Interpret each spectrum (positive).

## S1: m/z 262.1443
262.1446 [1000][precursor] 244.1376 [35] 244.1169 [16] 227.0915 [13] 212.0920 [57] 212.0728 [17] 170.0621 [26] 126.0552 [38][C6H8NO2+] 95.0491 [16][C6H7O+] 83.0495 [13][C5H7O+]
Annotation: The ion is C15H20NO3+. This scan alone may not settle the call. Confidence 0.98. Observed at 0.8 min.
Structure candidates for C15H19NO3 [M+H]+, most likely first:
Ximoprofen, CC(C(=O)O)c1ccc(C2CCCC(=NO)C2)cc1 (13%)
CC1=C2C3OC(=O)C(C)C3CCC2(C)C=CC1=NO (6%)
not listed (81%)

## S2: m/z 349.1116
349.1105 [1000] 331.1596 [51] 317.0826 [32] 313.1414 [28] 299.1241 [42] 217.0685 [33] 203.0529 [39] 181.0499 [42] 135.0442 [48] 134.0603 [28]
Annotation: Ion formula probably C12H22NaO10+. This ion alone may not settle the call. Observed at 0.8 min.

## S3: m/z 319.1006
319.0998 [1000][precursor] 301.1472 [49] 301.1172 [32] 301.0872 [27] 287.0744 [88][C10H16NaO8+ (loss of CH4O)] 273.1499 [21] 213.1276 [22] 187.0583 [53][C6H12NaO5+] 119.0856 [21][C9H11+] 83.0494 [23][C5H7O+]
Annotation: Ion formula probably C11H20NaO9+. This scan alone may not settle the call. Confidence 0.78. Observed at 0.8 min.

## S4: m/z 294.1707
294.1707 [1000][precursor] 262.1289 [103] 244.1177 [35] 232.1157 [19] 181.0494 [21][C9H9O4+] 121.0287 [35][C7H5O2+] 111.0441 [20][C6H7O2+] 99.0443 [17][C5H7O2+] 85.0286 [18][C4H5O2+] 83.0494 [19][C5H7O+]
Annotation: Ion formula probably C16H24NO4+. Confidence 0.67. Observed at 0.8 min.

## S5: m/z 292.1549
292.1555 [1000][precursor] 275.1039 [15] 274.1465 [30] 257.0093 [22] 232.1330 [18][C14H18NO2+ (loss of C2H4O2)] 229.1204 [29] 130.0863 [19][C6H12NO2+] 126.0552 [15][C6H8NO2+] 112.0757 [17][C6H10NO+] 95.0493 [14][C6H7O+]
Annotation: Ion formula probably C16H22NO4+. Confidence 0.57. Observed at 0.8 min.

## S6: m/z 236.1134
218.1029 [167][C9H16NO5+ (loss of H2O)] 204.0869 [436][C8H14NO5+ (loss of CH4O)] 186.0764 [294][C8H12NO4+ (loss of CH6O2)] 168.0658 [246][C8H10NO3+ (loss of CH8O3)] 144.0657 [449][C6H10NO3+ (loss of C3H8O3)] 138.0552 [949][C7H8NO2+ (loss of C2H10O4)] 126.0551 [1000][C6H8NO2+] 98.0602 [179][C5H8NO+] 97.0286 [382][C5H5O2+] 84.0446 [345][C4H6NO+]
Annotation: Likely Methyl 2-acetamido-2-deoxy-glucopyranoside, COC1OC(CO)C(O)C(O)C1NC(C)=O or a close isomer (C9H17NO6, [M+H]+). Class: Organooxygen compounds. Confidence 0.77. Observed at 0.9 min.

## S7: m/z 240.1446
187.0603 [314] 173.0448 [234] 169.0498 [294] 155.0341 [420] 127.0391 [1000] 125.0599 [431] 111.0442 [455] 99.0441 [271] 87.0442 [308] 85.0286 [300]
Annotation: Unknown. Observed at 0.9 min.

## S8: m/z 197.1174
197.1172 [561][precursor] 179.1065 [1000][C11H15O2+ (loss of H2O)] 179.0819 [477] 161.0963 [364][C11H13O+ (loss of 2 H2O)] 151.0757 [324][C9H11O2+ (loss of C2H6O)] 135.1169 [406][C10H15+ (loss of CH2O3)] 133.1013 [432][C10H13+ (loss of CH2O2 + H2O)] 130.0581 [486] 107.0856 [420][C8H11+ (loss of C3H6O3)] 83.0494 [318][C5H7O+]
Annotation: Likely Loliolide, CC1(C)CC(O)CC2(C)OC(=O)C=C12 or a close isomer (C11H16O3, [M+H]+). Class: Benzofurans. Confidence 0.74. Observed at 0.9 min.
Structure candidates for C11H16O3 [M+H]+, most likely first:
Loliolide, CC1(C)CC(O)CC2(C)OC(=O)C=C12 (39%)
not listed (61%)

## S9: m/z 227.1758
227.1759 [898][precursor] 209.1653 [386][C12H21N2O+ (loss of H2O)] 160.0689 [251] 128.0424 [299] 114.0552 [331][C5H8NO2+] 100.1121 [948][C6H14N+] 99.0442 [179][C5H7O2+] 97.0285 [170][C5H5O2+] 86.0602 [1000][C4H8NO+] 85.0286 [228][C4H5O2+]
Annotation: C12H23N2O2+; most likely C12H22N2O2 as [M+H]+. No structure assigned. Confidence 0.75. Observed at 0.9 min.

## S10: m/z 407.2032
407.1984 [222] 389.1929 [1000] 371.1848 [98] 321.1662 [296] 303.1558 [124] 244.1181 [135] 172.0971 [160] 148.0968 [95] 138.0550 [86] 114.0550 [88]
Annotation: Candidate ion formulas, none certain: C17H31N2O9+, score 0.70. Top candidate: [M+H]+ of C17H30N2O9. If C17H31N2O9+: main product ions: 389.1929 C17H29N2O8+, 321.1662 C13H25N2O7+, 303.1558 C13H23N2O6+, 244.1181 C11H18NO5+, 172.0971 C8H14NO3+, 148.0968 C6H14NO3+, 138.0550 C7H8NO2+, 114.0550 C5H8NO2+. Mass differences fit H2O to 389.1929. Observed at 0.9 min.

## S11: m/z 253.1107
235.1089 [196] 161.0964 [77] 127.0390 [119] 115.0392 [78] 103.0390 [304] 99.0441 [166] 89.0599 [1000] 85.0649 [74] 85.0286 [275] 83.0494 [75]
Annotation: Candidate ion formulas, none certain: C10H21O5S+, score 0.13. Fragments with one fitting formula: 103.0390 C4H7O3+, 89.0599 C4H9O2+, 85.0649 C5H9O+, 83.0494 C5H7O+. Possible markers: 89.0599 (polyethylene glycol unit). Observed at 1.0 min.

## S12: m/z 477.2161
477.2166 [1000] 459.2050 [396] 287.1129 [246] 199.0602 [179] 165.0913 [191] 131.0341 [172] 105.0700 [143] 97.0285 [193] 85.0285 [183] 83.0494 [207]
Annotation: Candidate ion formulas, none certain: C22H37O9S+, score 0.26. Mass differences fit H2O to 459.2050. Fragments with one fitting formula: 165.0913 C10H13O2+, 131.0341 C5H7O4+, 105.0700 C8H9+, 97.0285 C5H5O2+, 85.0285 C4H5O2+, 83.0494 C5H7O+. Observed at 1.0 min.

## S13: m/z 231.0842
231.0840 [1000][precursor] 213.1239 [50] 213.0671 [44] 111.0440 [49][C6H7O2+] 109.1011 [52] 109.0649 [54][C7H9O+] 107.0858 [70] 95.0492 [53][C6H7O+] 84.0446 [42] 81.0702 [52][C6H9+]
Annotation: Ion formula probably C8H16NaO6+. This scan alone may not settle the call. Confidence 0.89. Observed at 1.0 min.

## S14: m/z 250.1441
250.1443 [1000][precursor] 232.1348 [48] 232.0972 [88] 218.1024 [92] 200.0917 [61] 182.0815 [49][C9H12NO3+ (loss of C5H8)] 140.0707 [55][C7H10NO2+] 138.0551 [59][C7H8NO2+] 126.0551 [89][C6H8NO2+] 111.0442 [47][C6H7O2+]
Annotation: The ion is C14H20NO3+. Confidence 1.00. Observed at 1.0 min.

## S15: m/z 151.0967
151.0965 [41][precursor] 128.0193 [131] 109.0761 [55] 107.0703 [43][C4H11O3+ (loss of C2H4O)] 105.0034 [43] 100.0243 [72] 89.0598 [1000][C4H9O2+ (piece *CCOCCO)]
Annotation: Likely Triethylene glycol, OCCOCCOCCO (C6H14O4, [M+H]+). Class: Organooxygen compounds. Confidence 0.80. Observed at 1.1 min.
Structure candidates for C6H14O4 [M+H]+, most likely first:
Triethylene glycol, OCCOCCOCCO (80%)
not listed (20%)

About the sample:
Source given for the study: environmental samples
Acquired on: Q Exactive
Study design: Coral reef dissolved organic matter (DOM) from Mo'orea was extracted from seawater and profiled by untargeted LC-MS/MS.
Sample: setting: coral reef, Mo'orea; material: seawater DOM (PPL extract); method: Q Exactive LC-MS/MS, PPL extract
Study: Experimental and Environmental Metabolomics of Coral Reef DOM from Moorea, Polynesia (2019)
